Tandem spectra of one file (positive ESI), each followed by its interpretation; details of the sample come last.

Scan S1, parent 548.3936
Tall (above 33% of base peak):
337.2526, 355.2631 [C24H35O2+], 412.2848 [C23H40O6+•], 89.0606, 430.2950 [C26H40NO4+], 73.0294 [C3H5O2+]
Medium (8-33%):
133.0863, 338.2559, 87.0449 [C4H7O2+], 319.2426, 356.2665, 76.0403 [C2H6NO2+], 413.2886, 431.3003, 100.1128 [C6H14N+], 59.0502 [C3H7O+], 71.0864 [C5H11+], 105.0705 [C8H9+], 158.0814 [C7H12NO3+], 86.0609 [C4H8NO+], 213.1646 [C16H21+], 104.0712 [C4H10NO2+]
ID: Ion C32H54NO6+, likely [M+H]+ of C32H53NO6; structure open. Class: Steroids and steroid derivatives. This scan alone may not settle the call. RT = 983 s

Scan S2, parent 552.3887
Tall (above 33% of base peak):
357.2788 [C24H37O2+], 429.3365 [C28H45O3+], 339.2683
Medium (8-33%):
358.2822, 321.2580, 430.3396, 89.0605, 215.1797 [C16H23+], 143.0708, 517.3533 [C31H49O6+], 340.2717, 221.1540 [C14H21O2+], 282.2791 [C18H36NO+]
Short (below 8%):
71.0865 [C5H11+], 73.0658 [C4H9O+], 135.1172 [C10H15+], 275.2005 [C18H27O2+], 161.1324 [C12H17+], 296.2581 [C18H34NO2+], 247.1688 [C16H23O2+], 149.1328 [C11H17+], 175.1483 [C13H19+]
ID: Ion C31H54NO7+, likely [M+NH4]+ of C31H50O7; structure open. RT = 984 s.
Structure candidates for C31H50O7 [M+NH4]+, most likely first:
  CC(CCC(=O)O)C1CCC2C3C(O)CC4CC(OC(=O)CCCCCC(=O)O)CCC4(C)C3CCC12C (in silico), p=0.09
  CC(=O)OCCCC(C=O)OC(=O)CCC(C)C1CCC2C3CCC4CC(O)CCC4(C)C3CC(O)C12C, p=0.04
  not listed, p=0.87

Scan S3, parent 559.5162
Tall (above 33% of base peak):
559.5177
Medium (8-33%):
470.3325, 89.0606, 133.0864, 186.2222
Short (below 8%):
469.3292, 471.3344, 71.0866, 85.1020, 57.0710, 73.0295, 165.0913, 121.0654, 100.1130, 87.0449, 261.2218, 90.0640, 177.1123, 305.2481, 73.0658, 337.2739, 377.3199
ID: By mass alone: 100.1130 C6H14N+, 89.0606 C4H9O2+, 87.0449 C4H7O2+, 85.1020 C6H13+, 73.0658 C4H9O+, 73.0295 C3H5O2+, 71.0866 C5H11+, 57.0710 C4H9+. RT = 984 s

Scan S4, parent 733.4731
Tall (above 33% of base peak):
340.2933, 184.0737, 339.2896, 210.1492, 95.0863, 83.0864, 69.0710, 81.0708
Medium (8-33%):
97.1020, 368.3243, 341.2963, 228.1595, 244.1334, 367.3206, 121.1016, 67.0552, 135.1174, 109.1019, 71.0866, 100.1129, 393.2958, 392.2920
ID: By mass alone: 135.1174 C10H15+, 121.1016 C9H13+, 109.1019 C8H13+, 100.1129 C6H14N+, 97.1020 C7H13+, 95.0863 C7H11+, 83.0864 C6H11+, 81.0708 C6H9+, 71.0866 C5H11+, 69.0710 C5H9+, 67.0552 C5H7+. RT = 984 s

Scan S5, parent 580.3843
Tall (above 33% of base peak):
385.2737 [C25H37O3+], 353.2477, 335.2372
Medium (8-33%):
89.0606, 386.2772, 367.2629, 282.2792 [C18H36NO+], 71.0866 [C5H11+], 314.3423 [C20H44NO+], 336.2422, 57.0709 [C4H9+], 425.3036, 85.1022 [C6H13+], 100.1129, 59.0503 [C3H7O+], 439.3198 [C29H43O3+], 354.2517, 310.3110 [C20H40NO+]
Short (below 8%):
296.2603 [C18H34NO2+], 443.3130, 368.2665, 133.0863
ID: Best ion formula, uncertain: C32H54NO8+. RT = 986 s

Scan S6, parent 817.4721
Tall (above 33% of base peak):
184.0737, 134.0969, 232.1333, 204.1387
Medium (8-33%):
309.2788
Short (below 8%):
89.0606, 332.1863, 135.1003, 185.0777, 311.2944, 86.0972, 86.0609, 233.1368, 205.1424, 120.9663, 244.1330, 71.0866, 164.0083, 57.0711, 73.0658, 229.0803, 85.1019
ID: By mass alone: 134.0969 C9H12N+, 89.0606 C4H9O2+, 86.0972 C5H12N+. RT = 986 s

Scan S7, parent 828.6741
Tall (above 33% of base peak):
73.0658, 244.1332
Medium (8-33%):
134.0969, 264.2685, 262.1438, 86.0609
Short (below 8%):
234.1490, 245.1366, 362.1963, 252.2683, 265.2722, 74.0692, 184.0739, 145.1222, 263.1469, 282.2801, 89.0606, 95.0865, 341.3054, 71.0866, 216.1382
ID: By mass alone: 134.0969 C9H12N+, 86.0609 C4H8NO+, 73.0658 C4H9O+. RT = 986 s

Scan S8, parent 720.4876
Tall (above 33% of base peak):
87.0449 [C4H7O2+]
Medium (8-33%):
71.0865 [C5H11+], 579.5339, 59.0502 [C3H7O+], 85.1019 [C6H13+], 57.0711 [C4H9+], 95.0863 [C7H11+], 100.1128, 291.2324 [C19H31O2+], 580.5384, 89.0605 [C4H9O2+], 247.2053 [C17H27O+]
Short (below 8%):
83.0864 [C6H11+], 81.0709 [C6H9+], 109.1018 [C8H13+], 577.5193, 578.5236, 115.0756 [C6H11O2+], 239.2366 [C16H31O+], 133.0864 [C6H13O3+], 69.0709 [C5H9+], 97.1020 [C7H13+]
ID: Ion C37H70NO12+, likely [M+NH4]+ of C37H66O12; structure open. RT = 987 s.
Structure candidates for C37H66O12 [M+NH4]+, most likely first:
  CCCCCCCCCc1ccc(OCCOCCOCCOCCOCCOCCOCCOCCOCCOCCOC(C)=O)cc1, p=0.14
  CCCCCCCCCc1ccc(OCCOCCOCCOCCOCCOCCOCCOCCOCCOCCC(=O)OC)cc1, p=0.12
  not listed, p=0.74

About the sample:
Species: Fusarium fujikuroi
Acquired on: Q Exactive
Treatment: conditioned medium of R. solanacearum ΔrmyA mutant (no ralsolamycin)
Medium: high-nitrogen ICI medium (60 mM NH4NO3)
Material: culture extract
Dataset: Fusarium
